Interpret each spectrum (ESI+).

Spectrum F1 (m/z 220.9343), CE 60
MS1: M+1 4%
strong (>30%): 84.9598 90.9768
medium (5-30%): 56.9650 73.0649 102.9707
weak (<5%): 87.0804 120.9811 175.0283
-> Likely inorganic or metal-containing ion. Confidence 0.80. Eluted at 13.1 min.

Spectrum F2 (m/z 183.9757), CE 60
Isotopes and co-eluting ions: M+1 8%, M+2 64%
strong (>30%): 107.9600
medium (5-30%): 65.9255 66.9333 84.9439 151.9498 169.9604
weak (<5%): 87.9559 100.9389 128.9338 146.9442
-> Likely inorganic or metal-containing ion. Confidence 0.80. Eluted at 13.1 min.

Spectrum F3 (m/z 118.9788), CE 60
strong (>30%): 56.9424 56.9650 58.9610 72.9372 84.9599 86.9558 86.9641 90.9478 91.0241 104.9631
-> Likely inorganic or metal-containing ion. Confidence 0.80. The spectrum may be mixed. Eluted at 13.1 min.

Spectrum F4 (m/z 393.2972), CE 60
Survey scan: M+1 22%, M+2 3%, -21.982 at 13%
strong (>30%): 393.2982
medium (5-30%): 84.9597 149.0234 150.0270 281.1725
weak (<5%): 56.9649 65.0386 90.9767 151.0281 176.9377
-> Ion formula probably C22H42NaO4+. The call may need more than this one scan. Eluted at 13.1 min.

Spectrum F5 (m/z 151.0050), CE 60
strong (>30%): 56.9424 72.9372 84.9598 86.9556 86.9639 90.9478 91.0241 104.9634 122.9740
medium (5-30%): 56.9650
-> Likely inorganic or metal-containing ion. Confidence 0.80. The spectrum may be mixed. Eluted at 13.1 min.

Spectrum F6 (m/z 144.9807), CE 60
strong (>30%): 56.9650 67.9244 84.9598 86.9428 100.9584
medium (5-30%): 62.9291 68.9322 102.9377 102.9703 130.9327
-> Likely inorganic or metal-containing ion. Confidence 0.80. The spectrum may be mixed. Eluted at 13.1 min.

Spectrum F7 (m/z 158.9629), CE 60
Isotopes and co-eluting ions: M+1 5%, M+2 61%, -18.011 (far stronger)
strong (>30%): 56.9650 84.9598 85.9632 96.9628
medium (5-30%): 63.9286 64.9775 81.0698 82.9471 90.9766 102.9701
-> Likely inorganic or metal-containing ion. Confidence 0.80. Eluted at 13.1 min.

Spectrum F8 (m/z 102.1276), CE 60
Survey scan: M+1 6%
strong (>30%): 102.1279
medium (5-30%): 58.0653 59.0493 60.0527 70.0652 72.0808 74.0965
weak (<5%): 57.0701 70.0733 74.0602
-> Tentatively Triethylamine, CCN(CC)CC (C6H15N, [M+H]+). Confidence 0.62. Eluted at 13.2 min.
Structure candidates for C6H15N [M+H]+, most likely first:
- Triethylamine, CCN(CC)CC, p=62%
- other, p=38%
Peak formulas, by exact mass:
- 57.0701 C4H9+
- 58.0653 C3H8N+
- 72.0808 C4H10N+
- 74.0965 C4H12N+
- 102.1279 C6H16N+ precursor

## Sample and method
Mass spectrometer: Thermo Q Exactive Orbitrap
Study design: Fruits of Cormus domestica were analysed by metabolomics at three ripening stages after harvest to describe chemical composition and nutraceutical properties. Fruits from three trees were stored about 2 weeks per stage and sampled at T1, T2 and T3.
Run type: standard
Method: positive mode, data-dependent top5 MS2
Material: cytokinin standard mix
This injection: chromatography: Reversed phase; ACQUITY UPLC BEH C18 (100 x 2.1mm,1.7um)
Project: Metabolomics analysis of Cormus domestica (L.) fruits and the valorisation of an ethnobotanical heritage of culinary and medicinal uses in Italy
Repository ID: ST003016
